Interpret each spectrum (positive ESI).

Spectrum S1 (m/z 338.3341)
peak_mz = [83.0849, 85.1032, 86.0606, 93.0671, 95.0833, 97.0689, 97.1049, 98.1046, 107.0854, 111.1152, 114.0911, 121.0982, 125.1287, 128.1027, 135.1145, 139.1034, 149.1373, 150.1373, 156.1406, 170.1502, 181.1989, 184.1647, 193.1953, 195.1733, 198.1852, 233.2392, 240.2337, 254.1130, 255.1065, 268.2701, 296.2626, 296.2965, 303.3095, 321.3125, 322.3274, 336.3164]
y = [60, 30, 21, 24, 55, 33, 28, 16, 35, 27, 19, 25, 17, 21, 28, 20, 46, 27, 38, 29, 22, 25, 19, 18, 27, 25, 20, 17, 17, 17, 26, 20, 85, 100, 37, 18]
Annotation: Small ions: 107.0854 C8H11+, 86.0606 C4H8NO+, 83.0849 C6H11+. Retention 8.6 min.

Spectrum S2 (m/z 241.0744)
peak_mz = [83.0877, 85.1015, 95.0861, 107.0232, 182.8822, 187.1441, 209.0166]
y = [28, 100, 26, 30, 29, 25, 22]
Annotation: Best ion formula, uncertain: C9H21OS3+. Another ion of the same compound would help confirm this. Retention 8.1 min.

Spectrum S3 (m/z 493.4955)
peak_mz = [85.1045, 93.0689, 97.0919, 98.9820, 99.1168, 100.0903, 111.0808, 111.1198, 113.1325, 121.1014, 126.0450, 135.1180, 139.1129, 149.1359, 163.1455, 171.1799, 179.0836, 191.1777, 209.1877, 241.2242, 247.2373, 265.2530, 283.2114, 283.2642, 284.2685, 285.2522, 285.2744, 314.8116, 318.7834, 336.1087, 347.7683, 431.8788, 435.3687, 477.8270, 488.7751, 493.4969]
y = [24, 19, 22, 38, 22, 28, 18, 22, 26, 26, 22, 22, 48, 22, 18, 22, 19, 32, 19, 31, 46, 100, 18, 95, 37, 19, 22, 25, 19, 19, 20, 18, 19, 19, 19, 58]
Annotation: Small ions: 121.1014 C9H13+, 113.1325 C8H17+, 111.0808 C7H11O+, 99.1168 C7H15+, 93.0689 C7H9+. Retention 8.7 min.

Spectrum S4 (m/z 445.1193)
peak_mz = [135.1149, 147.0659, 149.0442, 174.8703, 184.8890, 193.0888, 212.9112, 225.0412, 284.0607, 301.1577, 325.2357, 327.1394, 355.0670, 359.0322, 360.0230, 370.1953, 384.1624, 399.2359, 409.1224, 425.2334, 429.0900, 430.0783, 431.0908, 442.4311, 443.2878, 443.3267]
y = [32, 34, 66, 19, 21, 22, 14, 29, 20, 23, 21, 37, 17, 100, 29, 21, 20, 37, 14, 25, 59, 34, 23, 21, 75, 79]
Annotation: Best ion formula, uncertain: C20H26KN2O5S+. This scan alone may not settle the call. Retention 8.6 min.

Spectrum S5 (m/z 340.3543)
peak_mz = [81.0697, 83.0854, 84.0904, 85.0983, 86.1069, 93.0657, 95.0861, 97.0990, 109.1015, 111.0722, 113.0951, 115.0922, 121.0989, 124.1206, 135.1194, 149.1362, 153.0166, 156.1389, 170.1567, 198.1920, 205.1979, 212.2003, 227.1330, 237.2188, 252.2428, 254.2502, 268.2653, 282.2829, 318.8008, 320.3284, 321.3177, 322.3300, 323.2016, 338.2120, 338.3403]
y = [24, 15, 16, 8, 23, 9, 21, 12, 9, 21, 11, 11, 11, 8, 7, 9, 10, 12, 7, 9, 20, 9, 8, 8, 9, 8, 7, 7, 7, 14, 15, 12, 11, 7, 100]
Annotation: Small ions: 109.1015 C8H13+, 95.0861 C7H11+, 83.0854 C6H11+, 81.0697 C6H9+. Retention 8.9 min.

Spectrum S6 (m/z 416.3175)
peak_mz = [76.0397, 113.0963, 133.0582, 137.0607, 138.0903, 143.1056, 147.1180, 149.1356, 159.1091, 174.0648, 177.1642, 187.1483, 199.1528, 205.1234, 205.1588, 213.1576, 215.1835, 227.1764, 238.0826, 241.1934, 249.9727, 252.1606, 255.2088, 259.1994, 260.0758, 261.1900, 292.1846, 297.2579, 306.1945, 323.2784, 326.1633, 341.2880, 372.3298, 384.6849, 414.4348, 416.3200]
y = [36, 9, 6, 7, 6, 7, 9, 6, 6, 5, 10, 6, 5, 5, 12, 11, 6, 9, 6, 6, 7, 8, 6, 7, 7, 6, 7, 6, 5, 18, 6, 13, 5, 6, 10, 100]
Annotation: Small ions: 113.0963 C7H13O+, 76.0397 C2H6NO2+. Retention 8.7 min.

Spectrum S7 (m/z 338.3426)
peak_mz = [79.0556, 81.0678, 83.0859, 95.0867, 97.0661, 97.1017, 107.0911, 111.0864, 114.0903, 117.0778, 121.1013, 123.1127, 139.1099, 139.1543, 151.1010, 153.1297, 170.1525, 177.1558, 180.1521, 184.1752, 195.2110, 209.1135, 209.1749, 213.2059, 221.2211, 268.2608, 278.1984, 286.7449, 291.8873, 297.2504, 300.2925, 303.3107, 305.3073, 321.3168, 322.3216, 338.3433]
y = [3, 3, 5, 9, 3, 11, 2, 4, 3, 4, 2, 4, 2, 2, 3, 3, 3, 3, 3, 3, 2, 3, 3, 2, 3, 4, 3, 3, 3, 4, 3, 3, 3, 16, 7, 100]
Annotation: Best ion formula, uncertain: C22H44NO+. This scan alone may not settle the call. Retention 8.6 min.

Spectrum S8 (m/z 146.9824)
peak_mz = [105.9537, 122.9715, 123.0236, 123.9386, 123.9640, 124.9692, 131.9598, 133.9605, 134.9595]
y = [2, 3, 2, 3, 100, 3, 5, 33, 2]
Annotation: Reads as inorganic or metal-containing ion. Retention 8.7 min.

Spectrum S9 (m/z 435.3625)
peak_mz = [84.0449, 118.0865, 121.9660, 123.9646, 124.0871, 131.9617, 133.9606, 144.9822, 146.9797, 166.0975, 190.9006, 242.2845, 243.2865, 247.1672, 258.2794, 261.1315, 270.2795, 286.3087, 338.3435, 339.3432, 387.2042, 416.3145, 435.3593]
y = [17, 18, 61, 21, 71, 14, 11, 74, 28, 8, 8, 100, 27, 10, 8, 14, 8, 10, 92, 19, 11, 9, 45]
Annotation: Small ions: 118.0865 C5H12NO2+, 84.0449 C4H6NO+. Often a marker: 84.0449 (glutamate or glutamine fragment); isomers are possible. Retention 8.6 min.

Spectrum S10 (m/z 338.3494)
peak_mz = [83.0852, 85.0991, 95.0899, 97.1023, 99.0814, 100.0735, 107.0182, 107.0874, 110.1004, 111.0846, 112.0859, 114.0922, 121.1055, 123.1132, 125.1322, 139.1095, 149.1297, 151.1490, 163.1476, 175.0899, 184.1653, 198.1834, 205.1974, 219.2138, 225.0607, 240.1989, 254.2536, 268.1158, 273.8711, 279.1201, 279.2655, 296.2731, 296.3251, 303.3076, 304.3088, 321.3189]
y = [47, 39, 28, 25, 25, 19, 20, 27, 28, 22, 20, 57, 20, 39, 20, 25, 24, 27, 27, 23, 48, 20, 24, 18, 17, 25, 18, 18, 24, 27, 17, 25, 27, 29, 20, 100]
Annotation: Best ion formula, uncertain: C23H45O+. What was isolated is the M+1 isotope of that ion. Retention 8.7 min.

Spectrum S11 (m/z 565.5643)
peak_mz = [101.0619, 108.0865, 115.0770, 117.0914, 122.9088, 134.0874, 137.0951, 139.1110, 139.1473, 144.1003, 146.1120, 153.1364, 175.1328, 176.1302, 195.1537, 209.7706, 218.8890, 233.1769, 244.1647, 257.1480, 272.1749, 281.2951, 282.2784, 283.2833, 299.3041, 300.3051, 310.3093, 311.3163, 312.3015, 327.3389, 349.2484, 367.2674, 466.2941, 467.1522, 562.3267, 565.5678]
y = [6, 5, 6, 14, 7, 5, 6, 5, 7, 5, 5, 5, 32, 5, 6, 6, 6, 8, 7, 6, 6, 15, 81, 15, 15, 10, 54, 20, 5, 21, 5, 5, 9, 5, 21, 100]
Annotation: Best ion formula, uncertain: C36H73N2O2+. This scan alone may not settle the call. Retention 9.0 min.
Fragment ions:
  m/z 565.5678 precursor
  m/z 310.3093 C20H40NO+
  m/z 299.3041 C18H39N2O+
  m/z 282.2784 C18H36NO+
  m/z 281.2951 C18H37N2+
  m/z 139.1473 C10H19+
  m/z 139.1110 C9H15O+
  m/z 137.0951 C9H13O+
  m/z 117.0914 C6H13O2+
Structure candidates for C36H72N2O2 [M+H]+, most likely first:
  N-[2-(hexadecanoylamino)ethyl]octadecanamide, CCCCCCCCCCCCCCCCCC(=O)NCCNC(=O)CCCCCCCCCCCCCCC 27%
  N-[4-(hexadecanoylamino)butyl]hexadecanamide, CCCCCCCCCCCCCCCC(=O)NCCCCNC(=O)CCCCCCCCCCCCCCC 8%
  something else 65%

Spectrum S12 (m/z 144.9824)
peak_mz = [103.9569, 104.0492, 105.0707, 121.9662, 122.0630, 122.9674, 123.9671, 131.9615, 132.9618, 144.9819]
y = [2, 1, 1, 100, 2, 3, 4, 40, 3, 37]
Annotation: Reads as inorganic or metal-containing ion. Retention 8.8 min.

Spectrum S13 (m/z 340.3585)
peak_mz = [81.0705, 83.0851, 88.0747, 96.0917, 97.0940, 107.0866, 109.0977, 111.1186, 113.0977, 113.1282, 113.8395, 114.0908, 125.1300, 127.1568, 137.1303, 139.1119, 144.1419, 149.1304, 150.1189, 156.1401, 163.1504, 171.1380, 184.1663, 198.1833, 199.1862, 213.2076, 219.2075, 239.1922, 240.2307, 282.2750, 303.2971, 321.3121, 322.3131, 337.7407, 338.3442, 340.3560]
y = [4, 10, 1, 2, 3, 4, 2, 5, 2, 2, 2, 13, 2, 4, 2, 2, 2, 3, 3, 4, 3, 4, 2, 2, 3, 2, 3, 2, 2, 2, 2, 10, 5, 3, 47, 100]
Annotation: The ion is C22H46NO+. This scan alone may not settle the call. Retention 8.9 min.

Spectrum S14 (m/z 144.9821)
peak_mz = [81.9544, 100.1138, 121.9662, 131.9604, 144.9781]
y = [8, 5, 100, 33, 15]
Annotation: Best ion formula, uncertain: C5H2N2NaS+. This scan alone may not settle the call. Some main peaks are unassigned, so the spectrum may be mixed. Retention 8.2 min.

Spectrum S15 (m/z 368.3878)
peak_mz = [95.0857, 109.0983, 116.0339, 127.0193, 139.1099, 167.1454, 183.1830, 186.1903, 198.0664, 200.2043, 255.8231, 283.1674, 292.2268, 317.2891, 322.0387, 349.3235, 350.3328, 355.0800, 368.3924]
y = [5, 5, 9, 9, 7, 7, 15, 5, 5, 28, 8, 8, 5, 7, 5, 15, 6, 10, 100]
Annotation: Small ions: 116.0339 C4H6NO3+, 95.0857 C7H11+. Retention 8.9 min.

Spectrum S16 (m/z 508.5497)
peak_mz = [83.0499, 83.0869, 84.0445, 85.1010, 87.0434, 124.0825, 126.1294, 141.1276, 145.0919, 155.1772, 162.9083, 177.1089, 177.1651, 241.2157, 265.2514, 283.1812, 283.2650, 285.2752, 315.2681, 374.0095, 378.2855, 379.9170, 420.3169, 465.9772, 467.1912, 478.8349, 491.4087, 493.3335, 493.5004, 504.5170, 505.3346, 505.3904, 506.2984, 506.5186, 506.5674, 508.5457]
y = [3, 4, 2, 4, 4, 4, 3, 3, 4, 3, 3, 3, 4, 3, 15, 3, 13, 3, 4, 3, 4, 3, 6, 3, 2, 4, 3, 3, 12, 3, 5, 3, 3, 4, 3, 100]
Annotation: Small ions: 141.1276 C9H17O+, 87.0434 C4H7O2+, 85.1010 C6H13+, 84.0445 C4H6NO+, 83.0499 C5H7O+. Often a marker: 84.0445 (glutamate or glutamine fragment); isomers are possible. Retention 8.7 min.

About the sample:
Acquired on: maXis
Study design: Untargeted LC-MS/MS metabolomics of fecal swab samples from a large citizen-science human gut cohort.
Run type: blank
Project: AmericanGut3K dataset
Accession: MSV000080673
